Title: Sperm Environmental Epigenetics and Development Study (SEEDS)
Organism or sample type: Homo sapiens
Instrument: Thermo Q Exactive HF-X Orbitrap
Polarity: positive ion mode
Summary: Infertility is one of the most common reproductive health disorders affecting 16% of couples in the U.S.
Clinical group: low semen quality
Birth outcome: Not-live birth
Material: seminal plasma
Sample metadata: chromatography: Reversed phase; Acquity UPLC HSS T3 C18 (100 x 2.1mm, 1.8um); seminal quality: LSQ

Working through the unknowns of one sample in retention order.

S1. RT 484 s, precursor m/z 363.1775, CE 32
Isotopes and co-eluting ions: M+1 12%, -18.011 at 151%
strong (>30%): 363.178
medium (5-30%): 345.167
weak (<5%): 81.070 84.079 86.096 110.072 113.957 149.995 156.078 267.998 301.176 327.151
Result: Neutral losses: H2O to 345.167. Small ions: 110.072 C5H8N3+, 86.096 C5H12N+, 81.070 C6H9+. Tentative formulas, best first: C16H23N6O4+ 0.47; C15H27N2O8+ 0.11. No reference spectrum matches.

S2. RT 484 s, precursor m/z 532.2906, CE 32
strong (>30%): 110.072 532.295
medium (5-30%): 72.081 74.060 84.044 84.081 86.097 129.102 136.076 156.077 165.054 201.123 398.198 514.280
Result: Small ions: 156.077 C6H10N3O2+, 136.076 C8H10NO+, 110.072 C5H8N3+, 86.097 C5H12N+, 84.081 C5H10N+, 84.044 C4H6NO+, 74.060 C3H8NO+, 72.081 C4H10N+. Formula: undetermined. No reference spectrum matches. The spectrum may be mixed.

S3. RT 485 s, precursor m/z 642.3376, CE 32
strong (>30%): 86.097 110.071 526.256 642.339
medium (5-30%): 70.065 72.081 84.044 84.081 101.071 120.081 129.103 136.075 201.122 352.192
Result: Small ions: 129.103 C6H13N2O+, 120.081 C8H10N+, 110.071 C5H8N3+, 86.097 C5H12N+, 84.081 C5H10N+, 84.044 C4H6NO+, 72.081 C4H10N+, 70.065 C4H8N+. Formula: undetermined. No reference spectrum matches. The spectrum may be mixed.

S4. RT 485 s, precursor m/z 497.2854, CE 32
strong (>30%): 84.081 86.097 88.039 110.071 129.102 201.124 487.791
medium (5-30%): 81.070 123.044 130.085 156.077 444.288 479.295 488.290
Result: Small ions: 156.077 C6H10N3O2+, 129.102 C6H13N2O+, 123.044 C7H7O2+, 110.071 C5H8N3+, 88.039 C3H6NO2+, 86.097 C5H12N+, 84.081 C5H10N+, 81.070 C6H9+. Formula: undetermined. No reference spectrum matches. The spectrum may be mixed.

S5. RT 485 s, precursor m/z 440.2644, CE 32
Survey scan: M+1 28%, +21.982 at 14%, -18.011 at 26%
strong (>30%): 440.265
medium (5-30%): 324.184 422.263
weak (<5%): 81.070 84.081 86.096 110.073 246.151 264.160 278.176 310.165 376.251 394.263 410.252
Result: Best ion formula, uncertain: C23H38NO7+.

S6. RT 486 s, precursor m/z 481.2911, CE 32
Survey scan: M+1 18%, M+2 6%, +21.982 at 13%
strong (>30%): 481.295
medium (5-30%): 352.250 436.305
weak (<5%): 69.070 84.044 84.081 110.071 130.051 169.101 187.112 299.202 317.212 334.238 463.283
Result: Neutral losses: C5H7NO3 to 352.250. Small ions: 169.101 C13H13+, 130.051 C5H8NO3+, 110.071 C5H8N3+, 84.081 C5H10N+, 84.044 C4H6NO+, 69.070 C5H9+. Formula: undetermined. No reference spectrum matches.

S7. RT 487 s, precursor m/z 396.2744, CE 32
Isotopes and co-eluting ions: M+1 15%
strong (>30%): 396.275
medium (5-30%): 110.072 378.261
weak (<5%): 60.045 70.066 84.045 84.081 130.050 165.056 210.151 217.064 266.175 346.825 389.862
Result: Composition C22H38NO5+; not identified further. A better scan would help confirm this.

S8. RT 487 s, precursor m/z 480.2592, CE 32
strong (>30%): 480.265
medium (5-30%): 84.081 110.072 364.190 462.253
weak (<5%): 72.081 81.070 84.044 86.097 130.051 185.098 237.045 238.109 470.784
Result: Small ions: 110.072 C5H8N3+, 86.097 C5H12N+, 84.081 C5H10N+, 84.044 C4H6NO+, 81.070 C6H9+, 72.081 C4H10N+. Formula: undetermined. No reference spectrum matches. The spectrum may be mixed.

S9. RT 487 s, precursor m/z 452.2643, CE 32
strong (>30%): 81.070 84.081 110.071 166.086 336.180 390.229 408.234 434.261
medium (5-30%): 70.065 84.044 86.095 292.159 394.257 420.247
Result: Small ions: 110.071 C5H8N3+, 84.081 C5H10N+, 84.044 C4H6NO+, 81.070 C6H9+, 70.065 C4H8N+. Formula: undetermined. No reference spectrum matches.

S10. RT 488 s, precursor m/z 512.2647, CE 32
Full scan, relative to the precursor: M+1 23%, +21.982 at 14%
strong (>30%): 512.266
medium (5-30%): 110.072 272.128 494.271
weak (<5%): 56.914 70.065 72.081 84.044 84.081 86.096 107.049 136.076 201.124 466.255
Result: Small ions: 136.076 C8H10NO+, 110.072 C5H8N3+, 86.096 C5H12N+, 84.081 C5H10N+, 84.044 C4H6NO+, 72.081 C4H10N+, 70.065 C4H8N+. Formula: undetermined. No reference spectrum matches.

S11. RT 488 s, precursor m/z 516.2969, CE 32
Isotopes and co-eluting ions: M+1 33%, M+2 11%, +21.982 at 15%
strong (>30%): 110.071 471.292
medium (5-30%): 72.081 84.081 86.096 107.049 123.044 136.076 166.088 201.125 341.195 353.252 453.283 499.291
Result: Composition C29H42NO7+; not identified further. A better scan would help confirm this.

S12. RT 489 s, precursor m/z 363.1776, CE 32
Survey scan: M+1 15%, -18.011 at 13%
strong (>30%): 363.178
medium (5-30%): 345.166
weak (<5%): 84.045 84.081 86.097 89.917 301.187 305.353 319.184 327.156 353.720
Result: Neutral losses: 2 H2O to 327.156. Best ion formula, uncertain: C18H28NaO6+. A better scan would help confirm this.

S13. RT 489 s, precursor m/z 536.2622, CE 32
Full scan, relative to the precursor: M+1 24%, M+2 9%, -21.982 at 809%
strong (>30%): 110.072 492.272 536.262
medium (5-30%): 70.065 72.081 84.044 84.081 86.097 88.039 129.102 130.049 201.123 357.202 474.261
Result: Neutral losses: CO2 to 492.272. Likely formula C29H39NO7 ([M+Na]+, ion C29H39NNaO7+). A better scan would help confirm this. (p = 0.80)

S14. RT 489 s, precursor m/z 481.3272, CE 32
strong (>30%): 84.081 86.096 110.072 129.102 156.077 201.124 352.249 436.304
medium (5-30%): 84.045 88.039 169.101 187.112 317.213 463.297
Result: Small ions: 169.101 C13H13+, 156.077 C6H10N3O2+, 129.102 C6H13N2O+, 110.072 C5H8N3+, 88.039 C3H6NO2+, 86.096 C5H12N+, 84.081 C5H10N+, 84.045 C4H6NO+. Formula: undetermined. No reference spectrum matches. The spectrum may be mixed.

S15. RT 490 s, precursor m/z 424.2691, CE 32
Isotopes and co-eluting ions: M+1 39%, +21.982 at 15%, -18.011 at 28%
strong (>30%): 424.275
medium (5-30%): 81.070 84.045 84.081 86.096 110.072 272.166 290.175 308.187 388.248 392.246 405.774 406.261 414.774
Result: Neutral losses: 2 H2O to 388.248. Small ions: 86.096 C5H12N+, 84.081 C5H10N+, 84.045 C4H6NO+, 81.070 C6H9+. Formula: undetermined. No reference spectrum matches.
